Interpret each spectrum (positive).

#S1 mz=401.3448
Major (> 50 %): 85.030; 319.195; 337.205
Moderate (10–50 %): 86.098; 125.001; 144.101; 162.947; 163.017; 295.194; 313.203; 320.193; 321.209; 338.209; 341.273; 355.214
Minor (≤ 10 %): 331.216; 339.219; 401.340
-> By mass alone: 86.098 C5H12N+, 85.030 C4H5O2+. No confident formula. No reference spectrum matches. Retention 6.9 min.

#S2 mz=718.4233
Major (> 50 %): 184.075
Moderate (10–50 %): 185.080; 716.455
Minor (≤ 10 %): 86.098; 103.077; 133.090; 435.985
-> A weak lead: PC 28:4;O3, C36H64NO11P, [M+H]+. (p = 0.67). Retention 7.0 min.
Peak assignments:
103.077 C5H11O2+

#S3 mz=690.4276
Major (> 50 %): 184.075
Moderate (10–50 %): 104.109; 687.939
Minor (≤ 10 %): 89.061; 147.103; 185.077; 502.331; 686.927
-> A weak lead: PS 29:2, C35H64NO10P, [M+H]+. (p = 0.53). Retention 7.0 min.
Peak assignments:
147.103 C7H15O3+
104.109 C5H14NO+

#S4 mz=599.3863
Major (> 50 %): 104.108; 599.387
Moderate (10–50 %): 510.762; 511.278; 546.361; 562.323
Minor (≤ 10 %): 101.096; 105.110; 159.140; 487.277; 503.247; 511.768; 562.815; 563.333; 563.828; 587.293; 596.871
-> By mass alone: 159.140 C9H19O2+, 104.108 C5H14NO+. Commonly read as 104.108 (choline), though other structures fit. No confident formula. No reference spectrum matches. Retention 7.1 min.

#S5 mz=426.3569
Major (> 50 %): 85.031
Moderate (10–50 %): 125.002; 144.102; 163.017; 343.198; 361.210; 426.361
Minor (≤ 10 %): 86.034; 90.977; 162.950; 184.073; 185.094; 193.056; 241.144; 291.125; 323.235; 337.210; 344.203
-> Tentative composition C25H48NO4+. This scan alone may not settle the call. Some main peaks are unassigned, so the spectrum may be mixed. Retention 7.1 min.

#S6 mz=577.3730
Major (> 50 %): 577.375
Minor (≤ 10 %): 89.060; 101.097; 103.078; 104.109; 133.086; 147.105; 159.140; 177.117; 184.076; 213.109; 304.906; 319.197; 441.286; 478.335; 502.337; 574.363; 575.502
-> By mass alone: 159.140 C9H19O2+, 89.060 C4H9O2+. Commonly read as 89.060 (polyethylene glycol unit), though other structures fit. No confident formula. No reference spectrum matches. Retention 7.1 min.

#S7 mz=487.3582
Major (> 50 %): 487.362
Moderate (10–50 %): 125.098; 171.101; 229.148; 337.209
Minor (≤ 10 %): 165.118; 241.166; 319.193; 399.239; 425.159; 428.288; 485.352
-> Mass differences fit C3H9N to 428.288. By mass alone: 125.098 C8H13O+. No confident formula. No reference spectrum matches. Retention 7.6 min.

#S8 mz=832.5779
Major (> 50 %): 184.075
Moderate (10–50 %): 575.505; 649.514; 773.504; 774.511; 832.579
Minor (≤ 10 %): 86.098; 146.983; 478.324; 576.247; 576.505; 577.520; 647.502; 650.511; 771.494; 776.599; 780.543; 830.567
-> Tentative composition C46H84NNaO8P+. Likely class: Glycerophospholipids. (p = 0.77). Retention 7.8 min.
Peak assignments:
774.511 C42H74NNaO8P+ (loss of C4H10)
575.505 C35H68NaO4+
146.983 C2H5NaO4P+
86.098 C5H12N+

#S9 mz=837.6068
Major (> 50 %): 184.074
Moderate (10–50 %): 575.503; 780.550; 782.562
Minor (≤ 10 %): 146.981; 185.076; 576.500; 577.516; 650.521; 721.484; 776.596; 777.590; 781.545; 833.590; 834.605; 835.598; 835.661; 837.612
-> A weak lead: PC 36:1;O3, C44H86NO11P, [M+H]+. The selected precursor is its M+1 isotope peak. (p = 0.56). Retention 8.1 min.

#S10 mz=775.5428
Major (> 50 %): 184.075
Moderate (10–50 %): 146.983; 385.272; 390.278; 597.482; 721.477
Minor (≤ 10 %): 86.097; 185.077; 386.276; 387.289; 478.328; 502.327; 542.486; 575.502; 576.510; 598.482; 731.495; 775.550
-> Tentative composition C45H77NO7P+. The selected precursor is its M+1 isotope peak. (p = 0.69). Retention 8.2 min.

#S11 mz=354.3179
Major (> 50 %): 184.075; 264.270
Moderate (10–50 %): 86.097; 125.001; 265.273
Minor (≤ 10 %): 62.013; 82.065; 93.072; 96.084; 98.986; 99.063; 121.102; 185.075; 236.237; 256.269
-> By mass alone: 86.097 C5H12N+, 82.065 C5H8N+. No confident formula. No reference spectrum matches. Retention 8.2 min.

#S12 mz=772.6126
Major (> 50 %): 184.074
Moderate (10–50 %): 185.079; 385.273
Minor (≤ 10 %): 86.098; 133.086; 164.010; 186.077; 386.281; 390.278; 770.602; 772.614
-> Probably PC O-36:2, C44H86NO7P, as [M+H]+. (p = 0.84). Retention 8.3 min.
Peak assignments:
390.278 C20H41NO4P+
385.273 C18H42O6P+

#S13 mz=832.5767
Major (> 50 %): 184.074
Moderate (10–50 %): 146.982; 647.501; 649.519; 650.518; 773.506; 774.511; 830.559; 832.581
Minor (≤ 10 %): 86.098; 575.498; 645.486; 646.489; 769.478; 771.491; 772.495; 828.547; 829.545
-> C48H83NO8P+; most likely C48H82NO8P as [M+H]+. No structure assigned. This scan alone may not settle the call. (p = 0.84). Retention 8.4 min.
Peak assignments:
774.511 C44H73NO8P+ (loss of C4H10)
646.489 C35H69NO7P+
86.098 C5H12N+

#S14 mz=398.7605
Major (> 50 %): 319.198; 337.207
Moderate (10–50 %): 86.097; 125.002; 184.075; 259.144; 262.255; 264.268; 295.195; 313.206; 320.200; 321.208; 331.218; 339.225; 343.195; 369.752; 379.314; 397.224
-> By mass alone: 86.097 C5H12N+. No confident formula. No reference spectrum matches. Retention 8.4 min.

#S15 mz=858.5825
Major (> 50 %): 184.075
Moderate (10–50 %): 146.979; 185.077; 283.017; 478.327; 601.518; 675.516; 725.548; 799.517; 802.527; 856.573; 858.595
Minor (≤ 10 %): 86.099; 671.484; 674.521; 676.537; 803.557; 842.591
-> C46H85NO11P+; most likely C46H84NO11P as [M+H]+. No structure assigned. Likely class: Glycerophospholipids. (p = 0.79). Retention 8.4 min.
Peak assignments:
858.595 C46H85NO11P+ precursor
802.527 C42H77NO11P+ (loss of C4H8)
799.517 C43H76O11P+ (loss of C3H9N)
675.516 C41H72O5P+
478.327 C28H47O4P+•
283.017 C15H8O4P+

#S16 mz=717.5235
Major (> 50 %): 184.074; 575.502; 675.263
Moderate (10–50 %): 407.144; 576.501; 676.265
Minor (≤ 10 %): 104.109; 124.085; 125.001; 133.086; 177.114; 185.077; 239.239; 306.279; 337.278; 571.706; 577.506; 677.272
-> Tentative composition C39H75NO8P+. The selected precursor is its M+1 isotope peak. (p = 0.65). Retention 8.8 min.

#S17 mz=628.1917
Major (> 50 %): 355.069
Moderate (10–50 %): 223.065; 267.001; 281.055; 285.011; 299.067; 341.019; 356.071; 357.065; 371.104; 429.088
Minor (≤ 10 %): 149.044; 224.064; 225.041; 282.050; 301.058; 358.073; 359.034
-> Likely siloxane background ion. (p = 0.95). Retention 9.0 min.

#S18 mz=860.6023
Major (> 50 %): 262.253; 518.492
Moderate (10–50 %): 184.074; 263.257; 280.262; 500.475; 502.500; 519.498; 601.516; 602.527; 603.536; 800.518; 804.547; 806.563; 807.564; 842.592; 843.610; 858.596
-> Ion formula C46H86NO13+; adduct and structure open. This scan alone may not settle the call. Retention 9.0 min.

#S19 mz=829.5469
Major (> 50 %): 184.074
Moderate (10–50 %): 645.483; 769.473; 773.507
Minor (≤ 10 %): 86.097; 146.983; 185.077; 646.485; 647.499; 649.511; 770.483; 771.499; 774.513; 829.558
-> Tentative composition C46H80NNaO8P+. The selected precursor is its M+1 isotope peak. (p = 0.70). Retention 9.1 min.

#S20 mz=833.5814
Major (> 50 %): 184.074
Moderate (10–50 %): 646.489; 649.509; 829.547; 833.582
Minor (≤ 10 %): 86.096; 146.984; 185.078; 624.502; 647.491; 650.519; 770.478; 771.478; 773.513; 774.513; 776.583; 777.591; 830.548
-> A weak lead: PC 40:7, C48H82NO8P, [M+H]+. The selected precursor is its M+1 isotope peak. (p = 0.55). Retention 9.1 min.

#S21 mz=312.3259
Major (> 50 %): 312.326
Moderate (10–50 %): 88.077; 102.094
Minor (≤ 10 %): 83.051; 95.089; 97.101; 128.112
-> C20H42NO+; most likely C20H41NO as [M+H]+. No structure assigned. Likely class: Fatty Acyls. This scan alone may not settle the call. (p = 0.92). Retention 9.1 min.
Peak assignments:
312.326 C20H42NO+ precursor
97.101 C7H13+
88.077 C4H10NO+

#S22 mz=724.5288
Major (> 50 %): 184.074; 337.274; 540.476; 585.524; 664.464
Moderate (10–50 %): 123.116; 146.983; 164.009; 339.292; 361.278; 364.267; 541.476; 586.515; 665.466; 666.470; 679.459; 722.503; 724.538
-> Tentative composition C41H75NO7P+. This scan alone may not settle the call. (p = 0.75). Retention 9.3 min.
Peak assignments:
724.538 C41H75NO7P+ precursor
541.476 C33H66O3P+
364.267 C25H34NO+
361.278 C23H37O3+
339.292 C21H39O3+

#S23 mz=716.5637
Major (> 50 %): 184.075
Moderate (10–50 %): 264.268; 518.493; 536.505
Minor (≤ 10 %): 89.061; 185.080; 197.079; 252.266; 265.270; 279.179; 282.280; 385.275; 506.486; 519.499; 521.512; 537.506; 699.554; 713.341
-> Mass differences fit C6H12O6 to 536.505. By mass alone: 89.061 C4H9O2+. No confident formula. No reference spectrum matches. Retention 9.7 min.

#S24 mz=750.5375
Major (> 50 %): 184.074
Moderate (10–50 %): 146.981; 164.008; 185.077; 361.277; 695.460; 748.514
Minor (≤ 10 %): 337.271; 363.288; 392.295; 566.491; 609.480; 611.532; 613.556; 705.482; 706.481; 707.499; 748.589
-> Tentative composition C43H77NO7P+. Likely class: Glycerophospholipids. (p = 0.66). Retention 9.8 min.
Peak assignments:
392.295 C20H43NO4P+
361.277 C23H37O3+

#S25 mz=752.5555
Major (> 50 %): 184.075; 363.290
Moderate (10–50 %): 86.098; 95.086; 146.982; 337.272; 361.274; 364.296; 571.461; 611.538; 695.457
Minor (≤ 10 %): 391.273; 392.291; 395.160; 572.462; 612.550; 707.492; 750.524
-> By mass alone: 95.086 C7H11+, 86.098 C5H12N+. No confident formula. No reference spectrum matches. Retention 9.9 min.

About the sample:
Organism or sample type: Homo sapiens
Instrument: maXis
Sample metadata: material: blood serum; clinical group: inflammatory bowel disease
Data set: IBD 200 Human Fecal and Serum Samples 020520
